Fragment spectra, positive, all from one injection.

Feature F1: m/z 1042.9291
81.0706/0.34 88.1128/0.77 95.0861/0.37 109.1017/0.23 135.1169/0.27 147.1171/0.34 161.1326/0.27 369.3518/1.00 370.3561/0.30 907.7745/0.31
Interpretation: Small ions: 147.1171 C11H15+, 135.1169 C10H15+, 109.1017 C8H13+, 95.0861 C7H11+, 88.1128 C5H14N+, 81.0706 C6H9+. No confident formula. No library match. RT 1009 s.

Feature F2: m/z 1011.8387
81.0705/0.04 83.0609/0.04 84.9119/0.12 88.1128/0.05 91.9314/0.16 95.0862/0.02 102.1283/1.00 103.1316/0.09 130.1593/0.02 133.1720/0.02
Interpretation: Small ions: 102.1283 C6H16N+, 88.1128 C5H14N+. No confident formula. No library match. RT 990 s.

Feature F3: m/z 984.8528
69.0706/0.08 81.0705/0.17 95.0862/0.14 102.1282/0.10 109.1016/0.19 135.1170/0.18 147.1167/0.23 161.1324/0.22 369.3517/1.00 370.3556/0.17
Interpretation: Small ions: 135.1170 C10H15+, 109.1016 C8H13+, 102.1282 C6H16N+, 95.0862 C7H11+, 81.0705 C6H9+, 69.0706 C5H9+. No confident formula. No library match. RT 1091 s.

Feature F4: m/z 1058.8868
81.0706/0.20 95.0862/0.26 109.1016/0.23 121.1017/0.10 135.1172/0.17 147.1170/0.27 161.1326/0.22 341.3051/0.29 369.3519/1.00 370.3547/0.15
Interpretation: Small ions: 161.1326 C12H17+, 147.1170 C11H15+, 135.1172 C10H15+, 121.1017 C9H13+, 109.1016 C8H13+, 95.0862 C7H11+, 81.0706 C6H9+. No confident formula. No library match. RT 1035 s.

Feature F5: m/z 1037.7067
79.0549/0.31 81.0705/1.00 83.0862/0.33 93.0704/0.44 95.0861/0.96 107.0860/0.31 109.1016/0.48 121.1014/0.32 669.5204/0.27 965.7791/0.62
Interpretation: Ion formula probably C67H98KO6+. RT 916 s.
Peak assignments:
- 669.5204: C41H74KO4+
- 121.1014: C9H13+
- 109.1016: C8H13+
- 107.0860: C8H11+
- 95.0861: C7H11+
- 93.0704: C7H9+
- 83.0862: C6H11+
- 81.0705: C6H9+
- 79.0549: C6H7+

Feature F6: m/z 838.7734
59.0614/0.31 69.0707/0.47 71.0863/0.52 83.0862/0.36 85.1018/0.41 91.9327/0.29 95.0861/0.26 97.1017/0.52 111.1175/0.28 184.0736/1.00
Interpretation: Small ions: 111.1175 C8H15+, 97.1017 C7H13+, 95.0861 C7H11+, 85.1018 C6H13+, 83.0862 C6H11+, 71.0863 C5H11+, 69.0707 C5H9+, 59.0614 C2H7N2+. No confident formula. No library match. RT 1053 s.

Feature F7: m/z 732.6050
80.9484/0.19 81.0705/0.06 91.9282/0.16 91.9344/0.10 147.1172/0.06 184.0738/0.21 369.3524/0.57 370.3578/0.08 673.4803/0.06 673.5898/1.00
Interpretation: Small ions: 147.1172 C11H15+, 81.0705 C6H9+. No confident formula. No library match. RT 1039 s.

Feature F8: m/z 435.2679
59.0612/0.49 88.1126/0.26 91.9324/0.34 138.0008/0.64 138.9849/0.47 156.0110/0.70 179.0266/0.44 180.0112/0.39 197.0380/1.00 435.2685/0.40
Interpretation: Small ions: 88.1126 C5H14N+, 59.0612 C2H7N2+. No confident formula. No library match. RT 1130 s.

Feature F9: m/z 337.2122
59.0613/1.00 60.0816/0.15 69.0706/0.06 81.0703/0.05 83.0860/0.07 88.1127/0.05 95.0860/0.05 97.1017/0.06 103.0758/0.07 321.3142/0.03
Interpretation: Small ions: 97.1017 C7H13+, 95.0860 C7H11+, 88.1127 C5H14N+, 83.0860 C6H11+, 81.0703 C6H9+, 69.0706 C5H9+, 60.0816 C3H10N+, 59.0613 C2H7N2+. Tentative formulas, best first: C18H29N2O4+ 0.46. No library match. RT 1051 s.

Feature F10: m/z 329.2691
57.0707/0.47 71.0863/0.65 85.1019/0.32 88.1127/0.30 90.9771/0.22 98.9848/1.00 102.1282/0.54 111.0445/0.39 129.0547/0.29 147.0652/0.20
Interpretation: Small ions: 102.1282 C6H16N+, 88.1127 C5H14N+, 85.1019 C6H13+, 71.0863 C5H11+, 57.0707 C4H9+. No confident formula. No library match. RT 1111 s.

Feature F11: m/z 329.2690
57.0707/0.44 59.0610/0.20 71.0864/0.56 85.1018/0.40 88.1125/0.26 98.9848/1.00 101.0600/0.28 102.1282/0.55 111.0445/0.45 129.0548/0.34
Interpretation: Small ions: 102.1282 C6H16N+, 88.1125 C5H14N+, 85.1018 C6H13+, 71.0864 C5H11+, 59.0610 C2H7N2+, 57.0707 C4H9+. No confident formula. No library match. RT 1132 s.

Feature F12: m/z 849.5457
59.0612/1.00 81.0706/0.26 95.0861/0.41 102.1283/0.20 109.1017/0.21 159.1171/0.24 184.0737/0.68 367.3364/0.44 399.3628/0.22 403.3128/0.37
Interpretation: Small ions: 159.1171 C12H15+, 109.1017 C8H13+, 102.1283 C6H16N+, 95.0861 C7H11+, 81.0706 C6H9+, 59.0612 C2H7N2+. No confident formula. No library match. RT 930 s.

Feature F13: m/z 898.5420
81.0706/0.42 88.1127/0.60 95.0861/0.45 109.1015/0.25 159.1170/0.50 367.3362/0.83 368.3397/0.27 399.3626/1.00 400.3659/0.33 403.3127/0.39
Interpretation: Small ions: 159.1170 C12H15+, 109.1015 C8H13+, 95.0861 C7H11+, 88.1127 C5H14N+, 81.0706 C6H9+. No confident formula. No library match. RT 929 s.

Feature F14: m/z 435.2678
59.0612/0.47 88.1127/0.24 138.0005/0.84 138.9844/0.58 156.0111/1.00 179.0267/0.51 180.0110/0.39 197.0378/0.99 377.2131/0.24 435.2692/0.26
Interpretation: Small ions: 88.1127 C5H14N+, 59.0612 C2H7N2+. No confident formula. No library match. RT 1069 s.

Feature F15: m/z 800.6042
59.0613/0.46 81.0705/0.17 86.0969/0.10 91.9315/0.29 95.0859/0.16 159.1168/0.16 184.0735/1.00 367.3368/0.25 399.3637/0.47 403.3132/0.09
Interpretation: Small ions: 95.0859 C7H11+, 86.0969 C5H12N+, 81.0705 C6H9+, 59.0613 C2H7N2+. No confident formula. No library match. RT 1039 s.

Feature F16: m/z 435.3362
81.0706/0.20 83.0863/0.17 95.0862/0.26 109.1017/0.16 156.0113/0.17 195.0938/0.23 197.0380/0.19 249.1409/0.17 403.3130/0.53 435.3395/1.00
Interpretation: Losses from the precursor: CH4O to 403.3130. Small ions: 109.1017 C8H13+, 95.0862 C7H11+, 83.0863 C6H11+, 81.0706 C6H9+. No confident formula. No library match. RT 977 s.

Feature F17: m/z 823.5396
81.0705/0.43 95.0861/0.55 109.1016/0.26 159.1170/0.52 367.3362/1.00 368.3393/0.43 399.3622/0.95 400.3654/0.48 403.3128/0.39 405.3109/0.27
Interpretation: Small ions: 159.1170 C12H15+, 109.1016 C8H13+, 95.0861 C7H11+, 81.0705 C6H9+. No confident formula. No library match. RT 938 s.

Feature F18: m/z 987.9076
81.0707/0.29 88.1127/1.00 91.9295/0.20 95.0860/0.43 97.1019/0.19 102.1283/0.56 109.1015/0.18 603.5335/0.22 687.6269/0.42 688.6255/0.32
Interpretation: The ion is C63H120NO6+. What was isolated is the M+1 isotope of that ion. RT 1054 s.

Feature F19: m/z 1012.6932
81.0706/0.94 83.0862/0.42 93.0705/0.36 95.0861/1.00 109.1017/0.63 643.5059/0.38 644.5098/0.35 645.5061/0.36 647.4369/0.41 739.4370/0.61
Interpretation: Small ions: 109.1017 C8H13+, 95.0861 C7H11+, 93.0705 C7H9+, 83.0862 C6H11+, 81.0706 C6H9+. No confident formula. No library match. RT 936 s.

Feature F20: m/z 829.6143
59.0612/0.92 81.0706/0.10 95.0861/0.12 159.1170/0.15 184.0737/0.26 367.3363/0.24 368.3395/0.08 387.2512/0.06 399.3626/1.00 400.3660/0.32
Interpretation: Small ions: 159.1170 C12H15+, 95.0861 C7H11+, 81.0706 C6H9+, 59.0612 C2H7N2+. No confident formula. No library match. RT 924 s.

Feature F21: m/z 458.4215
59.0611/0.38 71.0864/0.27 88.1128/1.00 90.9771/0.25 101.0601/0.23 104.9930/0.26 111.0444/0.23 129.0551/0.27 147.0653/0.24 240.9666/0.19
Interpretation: Ion formula probably C27H56NO4+. This ion alone may not settle the call. RT 1125 s.
Peak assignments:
- 147.0653: C6H11O4+
- 129.0551: C6H9O3+
- 111.0444: C6H7O2+
- 101.0601: C5H9O2+
- 71.0864: C5H11+

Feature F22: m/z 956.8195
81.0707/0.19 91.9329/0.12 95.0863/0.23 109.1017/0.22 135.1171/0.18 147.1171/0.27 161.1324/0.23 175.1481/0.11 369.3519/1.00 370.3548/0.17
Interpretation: Small ions: 147.1171 C11H15+, 135.1171 C10H15+, 109.1017 C8H13+, 95.0863 C7H11+, 81.0707 C6H9+. No confident formula. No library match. RT 1075 s.

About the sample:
Organism: Homo sapiens
Instrument: Q-Exactive
Preparation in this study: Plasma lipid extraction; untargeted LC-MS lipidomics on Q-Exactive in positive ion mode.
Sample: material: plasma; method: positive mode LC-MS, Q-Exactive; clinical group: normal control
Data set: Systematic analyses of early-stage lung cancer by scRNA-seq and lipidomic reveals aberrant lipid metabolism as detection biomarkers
